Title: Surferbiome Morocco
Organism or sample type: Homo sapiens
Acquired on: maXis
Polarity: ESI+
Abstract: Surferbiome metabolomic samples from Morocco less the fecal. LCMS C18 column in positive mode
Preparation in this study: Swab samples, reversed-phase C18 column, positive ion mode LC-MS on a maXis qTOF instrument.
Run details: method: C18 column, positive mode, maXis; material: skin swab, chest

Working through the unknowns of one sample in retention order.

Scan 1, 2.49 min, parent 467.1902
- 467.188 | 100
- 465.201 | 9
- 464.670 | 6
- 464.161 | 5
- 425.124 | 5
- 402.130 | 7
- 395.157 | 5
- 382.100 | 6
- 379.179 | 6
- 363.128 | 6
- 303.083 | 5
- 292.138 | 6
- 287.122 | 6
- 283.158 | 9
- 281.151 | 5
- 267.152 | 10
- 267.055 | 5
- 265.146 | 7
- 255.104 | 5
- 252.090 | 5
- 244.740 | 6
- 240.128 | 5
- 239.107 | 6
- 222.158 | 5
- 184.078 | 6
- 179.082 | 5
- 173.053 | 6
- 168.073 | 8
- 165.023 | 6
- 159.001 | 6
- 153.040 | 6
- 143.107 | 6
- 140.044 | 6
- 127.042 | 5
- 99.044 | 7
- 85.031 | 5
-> Tentative composition C21H32NaO10+. This ion alone may not settle the call.

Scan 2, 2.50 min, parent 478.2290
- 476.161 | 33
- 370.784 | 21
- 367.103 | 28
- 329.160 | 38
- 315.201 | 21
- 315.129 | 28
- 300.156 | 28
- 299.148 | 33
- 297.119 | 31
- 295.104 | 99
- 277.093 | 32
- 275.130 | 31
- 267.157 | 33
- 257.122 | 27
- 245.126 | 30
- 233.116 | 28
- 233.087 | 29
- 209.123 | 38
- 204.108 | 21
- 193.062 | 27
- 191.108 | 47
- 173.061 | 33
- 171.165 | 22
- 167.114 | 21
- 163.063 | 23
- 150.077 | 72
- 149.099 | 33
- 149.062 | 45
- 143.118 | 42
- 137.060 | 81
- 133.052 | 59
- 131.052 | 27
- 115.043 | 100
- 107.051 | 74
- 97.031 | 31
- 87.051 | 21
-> Tentative composition C21H36NO11+. (p = 0.81).
Peaks: m/z 107.051 C7H7O+; m/z 133.052 C5H9O4+; m/z 137.060 C8H9O2+; m/z 149.062 C9H9O2+; m/z 149.099 C10H13O+; m/z 150.077 C5H12NO4+; m/z 163.063 C6H11O5+; m/z 173.061 C11H9O2+; m/z 191.108 C12H15O2+; m/z 277.093 C11H17O8+; m/z 295.104 C11H19O9+ (loss of C10H17NO2); m/z 297.119 C11H21O9+ (loss of C10H15NO2); m/z 315.129 C11H23O10+ (loss of C10H13NO); m/z 315.201 C20H27O3+ (loss of CH9NO8); m/z 329.160 C16H25O7+ (loss of C5H11NO4)

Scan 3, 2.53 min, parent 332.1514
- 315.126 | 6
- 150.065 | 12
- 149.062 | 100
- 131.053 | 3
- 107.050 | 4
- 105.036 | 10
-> Tentatively Diethylene glycol dibenzoate, O=C(OCCOCCOC(=O)c1ccccc1)c1ccccc1 or a related isomer (C18H18O5, [M+NH4]+). (p = 0.53).
Peaks: m/z 105.036 C7H5O+; m/z 107.050 C7H7O+; m/z 149.062 C9H9O2+ (loss of C9H13NO3); m/z 315.126 C18H19O5+ (loss of NH3)
Ranked candidates for C18H18O5 [M+NH4]+: Diethylene glycol dibenzoate, O=C(OCCOCCOC(=O)c1ccccc1)c1ccccc1: 37%; something else: 63%

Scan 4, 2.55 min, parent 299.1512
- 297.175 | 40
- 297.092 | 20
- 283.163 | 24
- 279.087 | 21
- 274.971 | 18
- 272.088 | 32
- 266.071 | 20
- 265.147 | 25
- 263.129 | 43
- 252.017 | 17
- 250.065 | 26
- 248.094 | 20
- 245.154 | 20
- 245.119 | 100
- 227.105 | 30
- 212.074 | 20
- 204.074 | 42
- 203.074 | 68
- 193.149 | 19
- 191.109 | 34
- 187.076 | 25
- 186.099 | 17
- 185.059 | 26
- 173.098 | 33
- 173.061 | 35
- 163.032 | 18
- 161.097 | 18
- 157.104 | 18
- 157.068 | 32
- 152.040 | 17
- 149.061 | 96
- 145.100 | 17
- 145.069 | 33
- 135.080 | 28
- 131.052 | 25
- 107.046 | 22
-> Ranked ion formulas (unconfirmed): C16H19N4O2+ (72% of fragment height). Neutral losses: 2 H2O to 263.129, 3 H2O to 245.119.

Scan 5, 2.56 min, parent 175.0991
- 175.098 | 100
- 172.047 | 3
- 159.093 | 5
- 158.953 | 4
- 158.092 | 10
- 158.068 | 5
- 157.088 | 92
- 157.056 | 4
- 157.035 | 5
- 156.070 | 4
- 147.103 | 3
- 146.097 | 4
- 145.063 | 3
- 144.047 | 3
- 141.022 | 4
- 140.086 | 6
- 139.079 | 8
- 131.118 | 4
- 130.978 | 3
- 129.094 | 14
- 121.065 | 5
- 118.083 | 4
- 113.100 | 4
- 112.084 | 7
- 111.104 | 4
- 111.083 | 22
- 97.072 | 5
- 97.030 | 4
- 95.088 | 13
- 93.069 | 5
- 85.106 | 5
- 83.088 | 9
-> C8H15O4+; most likely C8H14O4 as [M+H]+. No structure assigned. (p = 0.90).
Peaks: m/z 83.088 C6H11+ (loss of C2H4O4); m/z 95.088 C7H11+ (loss of CH4O4); m/z 97.030 C5H5O2+ (loss of C3H10O2); m/z 111.083 C7H11O+ (loss of CH2O2 + H2O); m/z 121.065 C8H9O+ (loss of 3 H2O); m/z 129.094 C7H13O2+ (loss of CH2O2); m/z 157.088 C8H13O3+ (loss of H2O); m/z 175.098 C8H15O4+ (precursor)

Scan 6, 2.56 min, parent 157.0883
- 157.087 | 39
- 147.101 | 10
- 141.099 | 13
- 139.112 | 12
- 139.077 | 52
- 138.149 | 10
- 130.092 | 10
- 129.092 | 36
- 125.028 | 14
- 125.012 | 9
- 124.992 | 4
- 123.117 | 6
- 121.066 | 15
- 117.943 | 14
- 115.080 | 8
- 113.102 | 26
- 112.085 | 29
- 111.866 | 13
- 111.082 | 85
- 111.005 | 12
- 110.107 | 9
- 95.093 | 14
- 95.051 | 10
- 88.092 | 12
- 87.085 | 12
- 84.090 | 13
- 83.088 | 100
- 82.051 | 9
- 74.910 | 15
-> C8H13O3+; most likely C8H12O3 as [M+H]+. No structure assigned. This scan alone may not settle the call. (p = 0.82).
Peaks: m/z 83.088 C6H11+ (loss of C2H2O3); m/z 95.051 C6H7O+ (loss of C2H6O2); m/z 111.082 C7H11O+ (loss of CH2O2); m/z 121.066 C8H9O+ (loss of 2 H2O); m/z 129.092 C7H13O2+ (loss of CO); m/z 139.077 C8H11O2+ (loss of H2O); m/z 157.087 C8H13O3+ (precursor)
Ranked candidates for C8H12O3 [M+H]+: 3,3,5-trimethyloxane-2,6-dione, CC1CC(C)(C)C(=O)OC1=O: 10%; something else: 90%

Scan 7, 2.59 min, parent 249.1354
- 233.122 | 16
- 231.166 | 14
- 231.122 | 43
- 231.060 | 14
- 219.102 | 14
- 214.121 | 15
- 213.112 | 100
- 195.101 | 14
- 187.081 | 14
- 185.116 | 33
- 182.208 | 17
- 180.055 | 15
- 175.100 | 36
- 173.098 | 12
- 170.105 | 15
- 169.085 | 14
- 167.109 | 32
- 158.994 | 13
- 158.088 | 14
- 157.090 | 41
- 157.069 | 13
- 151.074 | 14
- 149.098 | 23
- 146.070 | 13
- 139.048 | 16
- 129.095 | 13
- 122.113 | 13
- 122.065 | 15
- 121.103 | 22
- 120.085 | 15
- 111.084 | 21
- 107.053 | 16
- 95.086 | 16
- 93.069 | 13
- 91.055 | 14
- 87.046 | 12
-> Tentative composition C11H21O6+.

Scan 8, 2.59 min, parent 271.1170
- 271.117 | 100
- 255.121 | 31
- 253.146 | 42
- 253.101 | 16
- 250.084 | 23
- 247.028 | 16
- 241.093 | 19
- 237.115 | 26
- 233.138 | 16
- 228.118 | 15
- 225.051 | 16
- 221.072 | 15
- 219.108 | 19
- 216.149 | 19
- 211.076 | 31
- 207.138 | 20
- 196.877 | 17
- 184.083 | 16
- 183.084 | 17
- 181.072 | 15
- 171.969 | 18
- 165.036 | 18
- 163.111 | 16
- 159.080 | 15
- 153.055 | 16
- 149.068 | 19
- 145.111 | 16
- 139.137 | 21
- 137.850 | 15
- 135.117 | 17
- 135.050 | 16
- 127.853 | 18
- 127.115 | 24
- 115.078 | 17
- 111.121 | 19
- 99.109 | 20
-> The ion is C11H20NaO6+. This ion alone may not settle the call. Some main peaks are unassigned, so the spectrum may be mixed.

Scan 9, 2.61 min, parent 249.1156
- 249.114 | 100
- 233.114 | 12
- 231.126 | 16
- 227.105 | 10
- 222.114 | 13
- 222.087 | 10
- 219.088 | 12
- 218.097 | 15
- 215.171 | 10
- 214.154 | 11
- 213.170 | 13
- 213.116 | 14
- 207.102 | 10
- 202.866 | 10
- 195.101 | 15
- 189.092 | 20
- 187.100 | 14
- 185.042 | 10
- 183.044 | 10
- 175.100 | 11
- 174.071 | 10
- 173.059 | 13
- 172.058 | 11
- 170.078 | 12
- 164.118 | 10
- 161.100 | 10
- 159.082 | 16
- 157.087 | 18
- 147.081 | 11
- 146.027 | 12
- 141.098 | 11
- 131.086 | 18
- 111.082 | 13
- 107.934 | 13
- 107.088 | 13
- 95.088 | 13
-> Tentative composition C14H17O4+. This scan alone may not settle the call.

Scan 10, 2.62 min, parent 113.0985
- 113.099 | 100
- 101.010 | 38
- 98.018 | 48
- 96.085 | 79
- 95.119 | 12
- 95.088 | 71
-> Neutral losses: H2O to 95.088. By mass alone: 95.088 C7H11+.

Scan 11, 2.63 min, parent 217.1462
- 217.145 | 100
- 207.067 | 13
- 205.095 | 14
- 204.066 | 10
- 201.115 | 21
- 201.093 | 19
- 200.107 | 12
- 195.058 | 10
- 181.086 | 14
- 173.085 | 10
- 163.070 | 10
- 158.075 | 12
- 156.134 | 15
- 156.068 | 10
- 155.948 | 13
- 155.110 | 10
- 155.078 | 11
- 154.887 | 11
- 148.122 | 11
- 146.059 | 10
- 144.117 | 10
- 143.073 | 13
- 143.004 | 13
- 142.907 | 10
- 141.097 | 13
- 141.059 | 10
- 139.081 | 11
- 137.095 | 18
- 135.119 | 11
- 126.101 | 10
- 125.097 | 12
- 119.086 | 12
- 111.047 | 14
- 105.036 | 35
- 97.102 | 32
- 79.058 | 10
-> Tentative composition C11H21O4+. This scan alone may not settle the call.

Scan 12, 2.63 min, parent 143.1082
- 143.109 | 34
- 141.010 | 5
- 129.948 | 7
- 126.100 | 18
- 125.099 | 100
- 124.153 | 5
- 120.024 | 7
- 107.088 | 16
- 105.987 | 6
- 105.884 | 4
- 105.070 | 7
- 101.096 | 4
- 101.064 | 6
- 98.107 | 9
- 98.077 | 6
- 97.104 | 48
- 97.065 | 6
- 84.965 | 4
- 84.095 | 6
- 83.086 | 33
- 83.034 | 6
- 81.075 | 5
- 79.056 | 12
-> C8H15O2+; most likely C8H14O2 as [M+H]+. No structure assigned. This scan alone may not settle the call. (p = 0.91).
Peaks: m/z 79.056 C6H7+ (loss of C2H8O2); m/z 83.086 C6H11+ (loss of C2H4O2); m/z 97.065 C6H9O+ (loss of C2H6O); m/z 107.088 C8H11+ (loss of 2 H2O); m/z 125.099 C8H13O+ (loss of H2O); m/z 143.109 C8H15O2+ (precursor)
Ranked candidates for C8H14O2 [M+H]+: gamma-Octanolactone, CCCCC1CCC(=O)O1: 9%; CCCC1CCCC(=O)O1: 4%; something else: 87%

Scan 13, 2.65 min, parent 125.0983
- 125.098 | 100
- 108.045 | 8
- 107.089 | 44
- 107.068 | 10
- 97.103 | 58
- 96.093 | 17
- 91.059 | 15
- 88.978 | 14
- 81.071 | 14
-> The ion is C8H13O+. This scan alone may not settle the call.

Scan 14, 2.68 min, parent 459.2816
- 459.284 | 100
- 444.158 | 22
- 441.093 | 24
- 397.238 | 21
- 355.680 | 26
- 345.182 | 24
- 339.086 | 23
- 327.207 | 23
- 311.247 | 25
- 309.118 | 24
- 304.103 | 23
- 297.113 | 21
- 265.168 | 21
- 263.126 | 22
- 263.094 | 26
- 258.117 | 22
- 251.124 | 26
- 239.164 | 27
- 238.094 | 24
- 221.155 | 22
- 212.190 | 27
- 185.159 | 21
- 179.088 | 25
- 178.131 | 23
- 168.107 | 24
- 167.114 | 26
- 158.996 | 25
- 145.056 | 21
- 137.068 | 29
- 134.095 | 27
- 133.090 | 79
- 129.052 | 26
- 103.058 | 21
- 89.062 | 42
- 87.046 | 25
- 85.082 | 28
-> The ion is C20H43O11+. This scan alone may not settle the call. Some main peaks are unassigned, so the spectrum may be mixed.

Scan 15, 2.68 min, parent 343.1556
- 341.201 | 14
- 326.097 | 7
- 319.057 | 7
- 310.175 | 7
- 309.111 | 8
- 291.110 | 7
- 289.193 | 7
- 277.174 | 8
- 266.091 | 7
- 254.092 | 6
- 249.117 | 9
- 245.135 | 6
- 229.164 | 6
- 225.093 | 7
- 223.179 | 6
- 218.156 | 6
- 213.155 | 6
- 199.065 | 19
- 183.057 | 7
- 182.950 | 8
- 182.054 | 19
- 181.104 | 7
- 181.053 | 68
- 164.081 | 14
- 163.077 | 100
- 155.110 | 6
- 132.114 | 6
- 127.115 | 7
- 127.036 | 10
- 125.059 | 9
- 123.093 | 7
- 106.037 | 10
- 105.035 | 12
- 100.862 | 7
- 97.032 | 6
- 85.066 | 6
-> The ion is C20H23O5+. This scan alone may not settle the call.
